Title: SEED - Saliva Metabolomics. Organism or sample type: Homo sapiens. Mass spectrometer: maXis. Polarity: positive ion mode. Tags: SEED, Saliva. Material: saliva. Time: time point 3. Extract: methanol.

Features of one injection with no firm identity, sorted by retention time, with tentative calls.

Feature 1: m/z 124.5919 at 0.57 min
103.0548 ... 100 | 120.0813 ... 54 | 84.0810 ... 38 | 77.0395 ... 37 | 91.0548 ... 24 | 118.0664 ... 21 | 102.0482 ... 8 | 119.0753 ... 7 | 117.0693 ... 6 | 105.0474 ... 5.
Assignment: Not annotated.

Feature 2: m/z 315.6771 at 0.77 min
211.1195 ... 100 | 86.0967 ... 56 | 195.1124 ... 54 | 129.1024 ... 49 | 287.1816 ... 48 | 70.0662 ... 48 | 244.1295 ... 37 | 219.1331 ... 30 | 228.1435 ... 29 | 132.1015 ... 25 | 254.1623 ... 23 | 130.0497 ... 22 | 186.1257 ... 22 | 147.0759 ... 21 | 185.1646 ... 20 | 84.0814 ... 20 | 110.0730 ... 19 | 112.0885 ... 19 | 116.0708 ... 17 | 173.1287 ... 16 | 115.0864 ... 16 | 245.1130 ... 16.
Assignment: Low-mass fragments fit 115.0864 C5H11N2O+, 86.0967 C5H12N+, 84.0814 C5H10N+, 70.0662 C4H8N+. Often a marker: 86.0967 (leucine or isoleucine immonium), 84.0814 (lysine or pipecolate immonium), 70.0662 (proline immonium); isomers are possible.

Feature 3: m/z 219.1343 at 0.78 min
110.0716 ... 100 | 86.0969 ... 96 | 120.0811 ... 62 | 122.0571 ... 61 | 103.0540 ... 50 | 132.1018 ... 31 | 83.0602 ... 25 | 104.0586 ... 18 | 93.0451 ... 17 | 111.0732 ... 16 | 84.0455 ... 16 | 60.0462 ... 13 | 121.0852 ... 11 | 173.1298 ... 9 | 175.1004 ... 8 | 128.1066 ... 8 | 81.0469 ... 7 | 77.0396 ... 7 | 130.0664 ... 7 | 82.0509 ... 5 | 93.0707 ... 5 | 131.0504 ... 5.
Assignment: Tentative composition C9H19N2O4+. Class: Carboxylic acids and derivatives.
Assigned peaks: 173.1298: C8H17N2O2+ (loss of CH2O2); 132.1018: C6H14NO2+ (loss of C3H5NO2); 130.0664: C9H8N+ (loss of H11NO4); 128.1066: C7H14NO+ (loss of C2H5NO3); 120.0811: C8H10N+ (loss of CH9NO4); 103.0540: C8H7+; 93.0707: C7H9+; 93.0451: C5H5N2+; 86.0969: C5H12N+; 84.0455: C4H6NO+; 83.0602: C4H7N2+; 77.0396: C6H5+

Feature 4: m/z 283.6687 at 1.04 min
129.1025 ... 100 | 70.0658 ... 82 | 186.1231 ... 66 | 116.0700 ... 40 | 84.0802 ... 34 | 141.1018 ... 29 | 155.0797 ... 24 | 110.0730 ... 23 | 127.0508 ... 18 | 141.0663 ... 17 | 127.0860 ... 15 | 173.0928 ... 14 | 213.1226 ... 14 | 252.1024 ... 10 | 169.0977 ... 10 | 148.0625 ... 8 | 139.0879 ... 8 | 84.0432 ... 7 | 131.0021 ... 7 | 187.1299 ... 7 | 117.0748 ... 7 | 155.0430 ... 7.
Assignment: Low-mass fragments fit 70.0658 C4H8N+. Often a marker: 70.0658 (proline immonium); isomers are possible.

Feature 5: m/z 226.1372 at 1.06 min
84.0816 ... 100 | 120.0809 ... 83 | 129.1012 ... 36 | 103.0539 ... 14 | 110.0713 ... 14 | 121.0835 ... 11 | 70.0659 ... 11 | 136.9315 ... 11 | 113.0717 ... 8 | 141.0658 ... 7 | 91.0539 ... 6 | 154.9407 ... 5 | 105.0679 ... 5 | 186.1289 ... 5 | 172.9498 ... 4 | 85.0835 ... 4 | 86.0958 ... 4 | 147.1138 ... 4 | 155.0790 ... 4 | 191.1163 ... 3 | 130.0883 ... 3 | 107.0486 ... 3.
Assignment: Low-mass fragments fit 120.0809 C8H10N+, 91.0539 C7H7+, 84.0816 C5H10N+, 70.0659 C4H8N+. Often a marker: 120.0809 (phenylalanine immonium), 84.0816 (lysine or pipecolate immonium); isomers are possible.

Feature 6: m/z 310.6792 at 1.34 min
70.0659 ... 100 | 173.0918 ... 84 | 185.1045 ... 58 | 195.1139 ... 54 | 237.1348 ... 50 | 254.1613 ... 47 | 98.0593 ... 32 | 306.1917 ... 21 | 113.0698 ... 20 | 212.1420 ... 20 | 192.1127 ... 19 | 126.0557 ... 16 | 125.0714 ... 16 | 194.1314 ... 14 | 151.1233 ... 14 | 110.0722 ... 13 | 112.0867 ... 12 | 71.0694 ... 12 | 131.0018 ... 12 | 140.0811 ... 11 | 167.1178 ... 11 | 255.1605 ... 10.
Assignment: Low-mass fragments fit 70.0659 C4H8N+. Often a marker: 70.0659 (proline immonium); isomers are possible.

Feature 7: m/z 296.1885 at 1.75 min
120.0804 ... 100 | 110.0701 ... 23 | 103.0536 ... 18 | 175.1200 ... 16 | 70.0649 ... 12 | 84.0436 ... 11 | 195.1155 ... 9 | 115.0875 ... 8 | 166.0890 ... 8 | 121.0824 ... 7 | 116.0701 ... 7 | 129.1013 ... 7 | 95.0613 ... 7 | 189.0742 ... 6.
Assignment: Low-mass fragments fit 95.0613 C5H7N2+, 70.0649 C4H8N+.

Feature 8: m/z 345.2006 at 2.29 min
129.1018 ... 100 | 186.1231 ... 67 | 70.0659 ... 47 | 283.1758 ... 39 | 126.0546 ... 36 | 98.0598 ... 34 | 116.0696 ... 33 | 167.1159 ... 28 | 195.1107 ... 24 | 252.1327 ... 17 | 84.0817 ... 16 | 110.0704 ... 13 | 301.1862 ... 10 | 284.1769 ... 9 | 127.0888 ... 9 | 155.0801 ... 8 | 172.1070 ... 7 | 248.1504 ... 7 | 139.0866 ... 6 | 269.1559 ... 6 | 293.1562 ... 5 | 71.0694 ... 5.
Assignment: Low-mass fragments fit 84.0817 C5H10N+, 70.0659 C4H8N+. Often a marker: 84.0817 (lysine or pipecolate immonium), 70.0659 (proline immonium); isomers are possible.
